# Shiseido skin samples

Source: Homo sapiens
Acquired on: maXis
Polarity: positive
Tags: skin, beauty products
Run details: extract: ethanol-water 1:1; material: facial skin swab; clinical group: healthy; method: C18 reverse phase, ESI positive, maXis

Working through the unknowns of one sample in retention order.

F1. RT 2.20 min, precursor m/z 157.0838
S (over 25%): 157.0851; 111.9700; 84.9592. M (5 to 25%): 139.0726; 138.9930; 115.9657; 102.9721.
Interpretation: Best ion formula, uncertain: C6H14NaO3+. This ion alone may not settle the call.

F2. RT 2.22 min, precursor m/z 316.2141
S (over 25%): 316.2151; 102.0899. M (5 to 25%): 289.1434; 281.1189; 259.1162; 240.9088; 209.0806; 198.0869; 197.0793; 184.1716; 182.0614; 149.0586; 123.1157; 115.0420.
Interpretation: Ion formula C16H30NO5+; adduct and structure open. This scan alone may not settle the call.

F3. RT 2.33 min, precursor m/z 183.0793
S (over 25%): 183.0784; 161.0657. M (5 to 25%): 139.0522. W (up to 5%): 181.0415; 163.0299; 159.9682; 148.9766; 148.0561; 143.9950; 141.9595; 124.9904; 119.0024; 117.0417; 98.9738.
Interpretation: Reads as inorganic or metal-containing ion. This scan alone may not settle the call.

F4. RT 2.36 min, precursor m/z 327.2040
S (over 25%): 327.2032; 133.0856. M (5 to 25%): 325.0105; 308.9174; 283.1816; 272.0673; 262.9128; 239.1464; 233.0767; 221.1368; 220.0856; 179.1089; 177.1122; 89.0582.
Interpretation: Likely heptaethylene glycol, OCCOCCOCCOCCOCCOCCOCCO (C14H30O8, [M+H]+). Class: Organooxygen compounds.
Possible structures for C14H30O8 [M+H]+ (probability): 0.71 heptaethylene glycol, OCCOCCOCCOCCOCCOCCOCCO; 0.29 none of these
Fragment ions: 89.0582: C4H9O2+ from *CCOCCO; 133.0856: C6H13O3+ from *CCOCCOCCO; 177.1122: C8H17O4+ from *CCOCCOCCOCCO; 179.1089: C11H15O2+; 221.1368: C10H21O5+ from *CCOCCOCCOCCOCCO; 239.1464: C10H23O6+ from *OCCOCCOCCOCCOCCO; 327.2032: C14H31O8+ (precursor)

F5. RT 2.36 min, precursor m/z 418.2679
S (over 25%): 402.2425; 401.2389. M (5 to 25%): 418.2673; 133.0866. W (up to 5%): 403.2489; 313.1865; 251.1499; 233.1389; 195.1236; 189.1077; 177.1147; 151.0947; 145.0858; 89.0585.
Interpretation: C17H40NO10+; most likely C17H36O10 as [M+NH4]+. No structure assigned.
Possible structures for C17H36O10 [M+NH4]+ (probability): 0.06 OCCOCCOCCOCCOCC(O)COCCOCCOCCO (in silico); 0.05 OCCOCCOCCOCCOCCOCC(O)COCCOCCO (in silico); 0.89 none of these
Fragment ions: 133.0866: C6H13O3+; 145.0858: C7H13O3+; 401.2389: C17H37O10+; 418.2673: C17H40NO10+ (precursor)

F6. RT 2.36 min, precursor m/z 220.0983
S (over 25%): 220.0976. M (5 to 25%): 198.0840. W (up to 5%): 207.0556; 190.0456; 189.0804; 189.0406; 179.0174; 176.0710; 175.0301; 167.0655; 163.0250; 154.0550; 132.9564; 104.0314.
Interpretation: Best ion formula, uncertain: C12H14NO3+. This scan alone may not settle the call.

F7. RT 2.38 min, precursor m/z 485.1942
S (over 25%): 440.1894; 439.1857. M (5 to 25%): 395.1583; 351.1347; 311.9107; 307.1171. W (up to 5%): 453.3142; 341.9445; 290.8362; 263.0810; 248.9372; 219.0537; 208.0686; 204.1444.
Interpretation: Mass differences fit CH2O2 to 439.1857. Ranked ion formulas (unconfirmed): C22H33N2O8S+ 0.15. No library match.

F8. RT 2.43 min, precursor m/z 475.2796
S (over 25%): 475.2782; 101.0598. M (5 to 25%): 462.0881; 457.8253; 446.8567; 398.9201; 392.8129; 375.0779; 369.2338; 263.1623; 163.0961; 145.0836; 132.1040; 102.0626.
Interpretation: No confident formula. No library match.

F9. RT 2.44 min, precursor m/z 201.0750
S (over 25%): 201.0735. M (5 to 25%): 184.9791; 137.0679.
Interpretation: Reads as inorganic or metal-containing ion. This scan alone may not settle the call.

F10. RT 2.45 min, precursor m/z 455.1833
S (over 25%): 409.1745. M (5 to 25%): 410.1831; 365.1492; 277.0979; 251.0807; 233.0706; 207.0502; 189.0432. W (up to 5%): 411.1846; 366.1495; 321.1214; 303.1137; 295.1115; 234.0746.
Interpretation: Reads as metal adduct ion.

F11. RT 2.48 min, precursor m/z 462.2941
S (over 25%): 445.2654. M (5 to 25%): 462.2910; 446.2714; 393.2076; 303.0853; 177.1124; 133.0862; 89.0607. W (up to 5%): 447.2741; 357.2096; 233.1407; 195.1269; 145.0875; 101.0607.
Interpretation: C19H44NO11+; most likely C19H40O11 as [M+NH4]+. No structure assigned.
Possible structures for C19H40O11 [M+NH4]+ (probability): 0.09 OCCOCCOCCOCCOCCOCC(O)COCCOCCOCCO (in silico); 0.07 OCCOCCOCCOCCOCC(O)COCCOCCOCCOCCO (in silico); 0.84 none of these
Fragment ions: 89.0607: C4H9O2+; 133.0862: C6H13O3+; 177.1124: C8H17O4+; 445.2654: C19H41O11+; 462.2910: C19H44NO11+ (precursor)

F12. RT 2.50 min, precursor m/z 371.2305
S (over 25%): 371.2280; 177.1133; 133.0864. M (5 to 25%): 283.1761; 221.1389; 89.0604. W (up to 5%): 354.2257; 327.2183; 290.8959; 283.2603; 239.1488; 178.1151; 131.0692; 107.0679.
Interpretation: Likely Octaethylene glycol, OCCOCCOCCOCCOCCOCCOCCOCCO (C16H34O9, [M+H]+).
Possible structures for C16H34O9 [M+H]+ (probability): 0.83 Octaethylene glycol, OCCOCCOCCOCCOCCOCCOCCOCCO; 0.17 none of these
Fragment ions: 89.0604: C4H9O2+ from *CCOCCO; 131.0692: C6H11O3+; 133.0864: C6H13O3+ from *CCOCCOCCO; 177.1133: C8H17O4+ from *CCOCCOCCOCCO; 221.1389: C10H21O5+ from *CCOCCOCCOCCOCCO; 283.1761: C12H27O7+ from *OCCOCCOCCOCCOCCOCCO; 371.2280: C16H35O9+ (precursor)

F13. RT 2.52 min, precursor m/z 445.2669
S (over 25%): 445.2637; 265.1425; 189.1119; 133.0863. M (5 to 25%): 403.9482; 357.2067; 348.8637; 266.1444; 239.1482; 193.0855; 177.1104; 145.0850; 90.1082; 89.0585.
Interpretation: C19H41O11+; most likely C19H40O11 as [M+H]+. No structure assigned. This scan alone may not settle the call.
Possible structures for C19H40O11 [M+H]+ (probability): 0.28 OCCOCCOCCOCCOCCOCCOCCOCCOCCOCO; 0.04 OCCOCCOCCOCC(COCCOCCOCCO)OCCOCCO; 0.03 COC(O)COCCOCCOCCOCCOCCOCCOCCOCCO; 0.65 none of these
Fragment ions: 89.0585: C4H9O2+; 133.0863: C6H13O3+; 145.0850: C7H13O3+; 177.1104: C8H17O4+; 189.1119: C9H17O4+; 193.0855: C11H13O3+; 239.1482: C10H23O6+; 445.2637: C19H41O11+ (precursor)

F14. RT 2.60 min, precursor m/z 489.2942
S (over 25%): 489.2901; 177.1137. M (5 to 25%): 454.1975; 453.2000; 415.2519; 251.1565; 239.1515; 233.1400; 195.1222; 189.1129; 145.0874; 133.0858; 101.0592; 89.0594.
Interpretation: Best ion formula, uncertain: C21H45O12+.
Possible structures for C21H44O12 [M+H]+ (probability): 0.38 OCCOCCOCC(COCCOCCO)(COCCOCCO)COCCOCCO; 0.62 none of these
Fragment ions: 89.0594: C4H9O2+; 101.0592: C5H9O2+; 133.0858: C6H13O3+; 145.0874: C7H13O3+; 177.1137: C8H17O4+; 189.1129: C9H17O4+; 195.1222: C8H19O5+; 233.1400: C11H21O5+; 239.1515: C10H23O6+; 415.2519: C18H39O10+; 489.2901: C21H45O12+ (precursor)

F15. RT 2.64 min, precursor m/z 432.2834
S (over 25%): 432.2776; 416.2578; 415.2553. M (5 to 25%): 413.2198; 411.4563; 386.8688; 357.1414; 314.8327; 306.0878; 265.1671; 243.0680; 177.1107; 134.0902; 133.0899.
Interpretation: Best ion formula, uncertain: C18H42NO10+. This ion alone may not settle the call.
Fragment ions: 177.1107: C8H17O4+; 415.2553: C18H39O10+; 432.2776: C18H42NO10+ (precursor)

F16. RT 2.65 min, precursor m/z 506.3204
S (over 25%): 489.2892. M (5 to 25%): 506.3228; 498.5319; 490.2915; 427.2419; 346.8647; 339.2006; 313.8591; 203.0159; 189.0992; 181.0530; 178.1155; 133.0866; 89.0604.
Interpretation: C21H48NO12+; most likely C21H44O12 as [M+NH4]+. No structure assigned. Class: Glycerolipids. This scan alone may not settle the call.
Fragment ions: 89.0604: C4H9O2+; 133.0866: C6H13O3+; 489.2892: C21H45O12+; 506.3228: C21H48NO12+ (precursor)

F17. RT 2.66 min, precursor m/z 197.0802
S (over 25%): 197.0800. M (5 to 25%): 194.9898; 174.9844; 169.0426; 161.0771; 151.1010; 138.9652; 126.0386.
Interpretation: Ion formula C8H14NaO4+; adduct and structure open. This ion alone may not settle the call.

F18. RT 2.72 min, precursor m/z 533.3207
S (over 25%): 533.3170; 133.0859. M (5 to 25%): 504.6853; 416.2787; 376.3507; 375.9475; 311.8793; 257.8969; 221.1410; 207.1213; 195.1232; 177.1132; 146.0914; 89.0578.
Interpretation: Best ion formula, uncertain: C23H49O13+. This scan alone may not settle the call.

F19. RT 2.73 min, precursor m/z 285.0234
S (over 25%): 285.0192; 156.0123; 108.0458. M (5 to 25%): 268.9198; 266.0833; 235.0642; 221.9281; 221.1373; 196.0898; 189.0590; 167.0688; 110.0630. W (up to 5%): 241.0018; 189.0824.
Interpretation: [M+H]+ of C10H9ClN4O2S; a weak lead is Sulfaclozine, Nc1ccc(S(=O)(=O)Nc2cncc(Cl)n2)cc1 or something close to it.
Possible structures for C10H9ClN4O2S [M+H]+ (probability): 0.39 Sulfaclozine, Nc1ccc(S(=O)(=O)Nc2cncc(Cl)n2)cc1; 0.25 Sulfachloropyridazine, Nc1ccc(S(=O)(=O)Nc2ccc(Cl)nn2)cc1; 0.36 none of these
Fragment ions: 108.0458: C6H6NO+; 156.0123: C6H6NO2S+; 285.0192: C10H10ClN4O2S+ (precursor)

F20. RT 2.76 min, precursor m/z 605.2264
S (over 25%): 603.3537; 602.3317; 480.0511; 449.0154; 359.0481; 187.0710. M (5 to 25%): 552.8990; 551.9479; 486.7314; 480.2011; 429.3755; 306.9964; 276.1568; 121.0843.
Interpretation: Best ion formula, uncertain: C28H38NaO13+. This scan alone may not settle the call. Much of the strong signal is not assigned to this ion.

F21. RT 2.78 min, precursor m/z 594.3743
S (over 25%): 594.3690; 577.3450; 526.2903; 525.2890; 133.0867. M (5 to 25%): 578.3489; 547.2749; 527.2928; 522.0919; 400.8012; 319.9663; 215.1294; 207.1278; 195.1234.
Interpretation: Ion formula C25H56NO14+; adduct and structure open. This scan alone may not settle the call.

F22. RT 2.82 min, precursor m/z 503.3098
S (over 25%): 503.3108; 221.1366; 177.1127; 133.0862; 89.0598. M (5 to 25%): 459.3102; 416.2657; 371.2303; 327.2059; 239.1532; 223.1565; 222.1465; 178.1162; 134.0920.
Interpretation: Likely undecaethylene glycol, OCCOCCOCCOCCOCCOCCOCCOCCOCCOCCOCCO (C22H46O12, [M+H]+). Class: Organooxygen compounds.
Possible structures for C22H46O12 [M+H]+ (probability): 0.83 undecaethylene glycol, OCCOCCOCCOCCOCCOCCOCCOCCOCCOCCOCCO; 0.17 none of these
Fragment ions: 89.0598: C4H9O2+ from *CCOCCO; 133.0862: C6H13O3+ from *CCOCCOCCO; 177.1127: C8H17O4+ from *CCOCCOCCOCCO; 221.1366: C10H21O5+ from *CCOCCOCCOCCOCCO; 223.1565: C10H23O5+ from *CCOCCOCCOCCOCCO; 371.2303: C16H35O9+ from *OCCOCCOCCOCCOCCOCCOCCOCCO; 503.3108: C22H47O12+ (precursor)

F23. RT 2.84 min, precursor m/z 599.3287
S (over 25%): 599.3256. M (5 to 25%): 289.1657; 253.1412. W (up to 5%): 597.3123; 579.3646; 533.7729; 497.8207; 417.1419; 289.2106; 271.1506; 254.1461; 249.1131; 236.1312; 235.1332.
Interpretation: C25H52NaO14+; most likely C25H52O14 as [M+Na]+. No structure assigned. This ion alone may not settle the call.
Fragment ions: 249.1131: C14H17O4+; 599.3256: C25H52NaO14+ (precursor)

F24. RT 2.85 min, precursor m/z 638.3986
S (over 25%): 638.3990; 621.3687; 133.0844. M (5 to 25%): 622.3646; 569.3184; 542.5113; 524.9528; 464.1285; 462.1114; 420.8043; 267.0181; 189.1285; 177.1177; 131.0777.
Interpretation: Best ion formula, uncertain: C27H60NO15+. This scan alone may not settle the call.

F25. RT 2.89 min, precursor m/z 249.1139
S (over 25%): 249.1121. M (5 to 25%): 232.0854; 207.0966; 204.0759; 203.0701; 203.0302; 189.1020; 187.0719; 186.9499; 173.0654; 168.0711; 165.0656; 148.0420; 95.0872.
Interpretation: Best ion formula, uncertain: C14H17O4+. This scan alone may not settle the call.

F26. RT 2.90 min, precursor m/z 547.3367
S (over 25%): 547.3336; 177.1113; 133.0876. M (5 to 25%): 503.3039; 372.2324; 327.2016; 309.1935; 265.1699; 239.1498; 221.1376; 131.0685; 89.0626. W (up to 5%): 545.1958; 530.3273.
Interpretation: Tentatively dodecaethylene glycol, OCCOCCOCCOCCOCCOCCOCCOCCOCCOCCOCCOCCO (C24H50O13, [M+H]+).
Possible structures for C24H50O13 [M+H]+ (probability): 0.66 dodecaethylene glycol, OCCOCCOCCOCCOCCOCCOCCOCCOCCOCCOCCOCCO; 0.34 none of these
Fragment ions: 133.0876: C6H13O3+; 177.1113: C8H17O4+; 221.1376: C10H21O5+; 239.1498: C10H23O6+; 309.1935: C14H29O7+; 327.2016: C14H31O8+; 503.3039: C22H47O12+; 547.3336: C24H51O13+ (precursor)

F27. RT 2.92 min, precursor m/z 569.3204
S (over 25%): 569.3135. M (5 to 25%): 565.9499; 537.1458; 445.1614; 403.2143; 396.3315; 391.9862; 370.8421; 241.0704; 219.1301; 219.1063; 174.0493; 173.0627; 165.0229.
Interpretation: Ion formula C24H50NaO13+; adduct and structure open. This ion alone may not settle the call.

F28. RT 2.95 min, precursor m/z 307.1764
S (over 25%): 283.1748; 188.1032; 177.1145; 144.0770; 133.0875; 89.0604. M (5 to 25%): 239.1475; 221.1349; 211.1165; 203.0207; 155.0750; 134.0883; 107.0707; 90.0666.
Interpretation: Small ions: 89.0604 C4H9O2+. Often a marker: 89.0604 (polyethylene glycol unit); isomers are possible. Ranked ion formulas (unconfirmed): C14H27O7+ 0.42. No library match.

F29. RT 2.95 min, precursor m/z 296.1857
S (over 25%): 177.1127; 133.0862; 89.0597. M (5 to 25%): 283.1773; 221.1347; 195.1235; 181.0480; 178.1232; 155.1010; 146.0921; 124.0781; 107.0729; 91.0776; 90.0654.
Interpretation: Best ion formula, uncertain: C16H26NO4+. This scan alone may not settle the call.
Fragment ions: 178.1232: C11H16NO+; 181.0480: C9H9O4+
